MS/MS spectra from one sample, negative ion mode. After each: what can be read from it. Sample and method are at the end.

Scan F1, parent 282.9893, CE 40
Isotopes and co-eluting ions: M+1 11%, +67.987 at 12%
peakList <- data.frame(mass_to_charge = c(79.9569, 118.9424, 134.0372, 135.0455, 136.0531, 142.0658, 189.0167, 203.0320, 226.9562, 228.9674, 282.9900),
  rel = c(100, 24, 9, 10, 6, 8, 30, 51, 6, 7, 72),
  assignment = c(NA, NA, NA, "C8H7O2-", NA, NA, "C8H6NaO4- (CH2O3S lost)", "C9H8NaO4- (SO3 lost)", NA, NA, "C9H8NaO7S- (precursor)"))
C9H8NaO7S-; most likely C8H8O5S as [M-H+HCOONa]-. No structure assigned. Another ion of the same compound would help confirm this. (p = 0.75). RT = 8.0 min

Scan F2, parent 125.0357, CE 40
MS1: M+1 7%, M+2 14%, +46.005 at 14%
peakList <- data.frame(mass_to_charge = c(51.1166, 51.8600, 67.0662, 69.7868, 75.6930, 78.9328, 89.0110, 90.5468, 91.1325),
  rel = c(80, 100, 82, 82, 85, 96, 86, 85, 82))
Best ion formula, uncertain: C5H5N2O2-. Much of the strong signal is not assigned to this ion. RT = 8.0 min

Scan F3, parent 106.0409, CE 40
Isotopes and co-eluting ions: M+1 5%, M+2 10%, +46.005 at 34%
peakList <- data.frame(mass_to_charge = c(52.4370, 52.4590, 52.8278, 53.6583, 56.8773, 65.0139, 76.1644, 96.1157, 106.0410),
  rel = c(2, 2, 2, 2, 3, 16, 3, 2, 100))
The ion is C5H4N3-. This scan alone may not settle the call. RT = 8.0 min

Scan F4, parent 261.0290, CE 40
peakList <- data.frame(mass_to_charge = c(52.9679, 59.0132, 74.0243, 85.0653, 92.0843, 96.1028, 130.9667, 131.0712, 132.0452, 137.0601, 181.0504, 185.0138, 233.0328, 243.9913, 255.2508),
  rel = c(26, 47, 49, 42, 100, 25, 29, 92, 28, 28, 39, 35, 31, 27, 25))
Unassigned. The spectrum may be mixed. RT = 8.0 min

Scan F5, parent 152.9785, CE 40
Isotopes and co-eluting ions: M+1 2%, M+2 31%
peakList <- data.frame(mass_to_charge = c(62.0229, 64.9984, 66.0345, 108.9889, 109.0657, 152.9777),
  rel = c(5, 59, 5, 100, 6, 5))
Reads as inorganic or metal-containing ion. This scan alone may not settle the call. (p = 0.76). RT = 8.0 min

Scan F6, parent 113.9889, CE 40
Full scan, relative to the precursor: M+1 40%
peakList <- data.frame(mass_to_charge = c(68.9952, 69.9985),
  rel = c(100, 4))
Likely Trifluoroacetic acid, O=C(O)C(F)(F)F (C2HF3O2, [M-H]-). Likely class: Carboxylic acids and derivatives. The selected precursor is its M+1 isotope peak. (p = 0.77). RT = 8.1 min

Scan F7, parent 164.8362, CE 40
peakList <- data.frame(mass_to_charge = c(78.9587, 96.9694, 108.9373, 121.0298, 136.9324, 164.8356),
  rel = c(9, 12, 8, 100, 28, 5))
Reads as inorganic or metal-containing ion. (p = 0.80) The spectrum may be mixed. RT = 8.1 min

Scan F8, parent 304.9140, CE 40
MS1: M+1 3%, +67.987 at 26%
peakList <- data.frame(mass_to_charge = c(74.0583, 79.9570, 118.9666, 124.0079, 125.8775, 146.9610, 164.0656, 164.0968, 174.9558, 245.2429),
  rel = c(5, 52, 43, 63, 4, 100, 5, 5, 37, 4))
Reads as inorganic or metal-containing ion. (p = 0.80). RT = 8.1 min

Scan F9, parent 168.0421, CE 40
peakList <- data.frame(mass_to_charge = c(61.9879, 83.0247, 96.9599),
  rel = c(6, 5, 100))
Best ion formula, uncertain: C5H11O4S-. The selected precursor is its M+1 isotope peak. (p = 0.88) The spectrum may be mixed. RT = 8.1 min

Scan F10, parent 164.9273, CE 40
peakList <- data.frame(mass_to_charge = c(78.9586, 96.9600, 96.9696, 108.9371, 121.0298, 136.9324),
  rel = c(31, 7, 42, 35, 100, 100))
Reads as inorganic or metal-containing ion. (p = 0.80) The spectrum may be mixed. RT = 8.1 min

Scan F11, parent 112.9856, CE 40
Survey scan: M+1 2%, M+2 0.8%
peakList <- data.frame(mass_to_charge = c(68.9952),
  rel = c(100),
  assignment = c("CF3- (CO2 lost)"))
Likely Trifluoroacetic acid, O=C(O)C(F)(F)F (C2HF3O2, [M-H]-). (p = 0.81). RT = 8.1 min.
Possible structures for C2HF3O2 [M-H]- (probability): Trifluoroacetic acid, O=C(O)C(F)(F)F (81%); not listed (19%)

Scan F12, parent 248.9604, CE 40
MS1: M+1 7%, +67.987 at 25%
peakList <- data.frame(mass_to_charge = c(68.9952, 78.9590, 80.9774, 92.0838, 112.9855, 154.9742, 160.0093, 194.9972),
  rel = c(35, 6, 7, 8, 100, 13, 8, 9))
Reads as inorganic or metal-containing ion. (p = 0.80). RT = 8.1 min

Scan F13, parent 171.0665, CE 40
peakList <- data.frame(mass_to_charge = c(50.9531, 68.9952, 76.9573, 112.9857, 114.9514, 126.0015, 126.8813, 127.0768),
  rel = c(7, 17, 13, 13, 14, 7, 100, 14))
No confident match or formula. The spectrum may be mixed. RT = 8.1 min

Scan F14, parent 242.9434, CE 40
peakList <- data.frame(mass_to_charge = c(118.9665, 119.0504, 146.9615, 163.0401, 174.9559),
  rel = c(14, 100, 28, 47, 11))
Reads as inorganic or metal-containing ion. This scan alone may not settle the call. (p = 0.78) The spectrum may be mixed. RT = 8.1 min

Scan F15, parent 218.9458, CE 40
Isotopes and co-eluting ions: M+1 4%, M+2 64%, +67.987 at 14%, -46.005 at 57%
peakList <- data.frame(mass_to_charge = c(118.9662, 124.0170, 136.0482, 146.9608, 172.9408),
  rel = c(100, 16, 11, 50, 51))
Reads as inorganic or metal-containing ion. (p = 0.80). RT = 8.2 min

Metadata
Organism: Canis lupus familiaris
Instrument: Thermo Q Exactive Orbitrap
Preparation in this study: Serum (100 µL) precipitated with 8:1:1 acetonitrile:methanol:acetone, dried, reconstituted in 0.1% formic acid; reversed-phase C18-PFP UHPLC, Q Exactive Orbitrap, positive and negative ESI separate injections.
Material: serum
Run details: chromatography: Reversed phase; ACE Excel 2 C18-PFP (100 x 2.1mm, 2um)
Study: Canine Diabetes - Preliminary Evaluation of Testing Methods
